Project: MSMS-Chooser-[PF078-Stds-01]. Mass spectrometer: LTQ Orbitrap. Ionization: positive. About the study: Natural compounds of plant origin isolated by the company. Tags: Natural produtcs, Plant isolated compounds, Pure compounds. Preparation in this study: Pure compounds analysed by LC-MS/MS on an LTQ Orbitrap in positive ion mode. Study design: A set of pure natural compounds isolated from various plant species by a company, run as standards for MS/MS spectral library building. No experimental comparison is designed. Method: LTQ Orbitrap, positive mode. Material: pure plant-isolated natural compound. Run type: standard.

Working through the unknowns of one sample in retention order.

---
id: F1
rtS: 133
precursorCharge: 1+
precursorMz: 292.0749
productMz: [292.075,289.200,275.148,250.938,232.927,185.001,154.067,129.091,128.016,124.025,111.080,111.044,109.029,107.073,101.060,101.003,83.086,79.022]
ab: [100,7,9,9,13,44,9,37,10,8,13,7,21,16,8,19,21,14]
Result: Ion formula probably C13H14N3O3S+.
Chance of each structure for C13H13N3O3S [M+H]+: 3-[(4-amino-3-methylphenyl)diazenyl]benzenesulfonic acid, Cc1cc(N=Nc2cccc(S(=O)(=O)O)c2)ccc1N: 44%; something else: 56%
Peak formulas, by exact mass: m/z 292.075 C13H14N3O3S+ precursor; m/z 185.001 C6H5N2O3S+; m/z 128.016 C5H6NOS+; m/z 111.080 C7H11O+; m/z 111.044 C6H7O2+; m/z 109.029 C6H5O2+; m/z 107.073 C7H9N+•; m/z 101.060 C5H9O2+; m/z 79.022 C2H7OS+

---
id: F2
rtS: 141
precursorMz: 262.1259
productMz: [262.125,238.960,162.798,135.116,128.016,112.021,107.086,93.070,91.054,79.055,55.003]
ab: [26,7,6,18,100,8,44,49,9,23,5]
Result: Ion formula probably C15H20NOS+.
Peak formulas, by exact mass: m/z 262.125 C15H20NOS+ precursor; m/z 135.116 C10H15+; m/z 128.016 C5H6NOS+; m/z 112.021 C5H6NS+; m/z 107.086 C8H11+; m/z 93.070 C7H9+; m/z 91.054 C7H7+; m/z 79.055 C6H7+

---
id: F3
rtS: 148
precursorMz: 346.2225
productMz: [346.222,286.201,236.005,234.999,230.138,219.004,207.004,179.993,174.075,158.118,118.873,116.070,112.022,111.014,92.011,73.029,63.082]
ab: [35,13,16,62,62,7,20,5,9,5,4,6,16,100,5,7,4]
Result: Ion formula probably C17H32NO6+. The call may need more than this one scan. Some main peaks are unassigned, so the spectrum may be mixed.
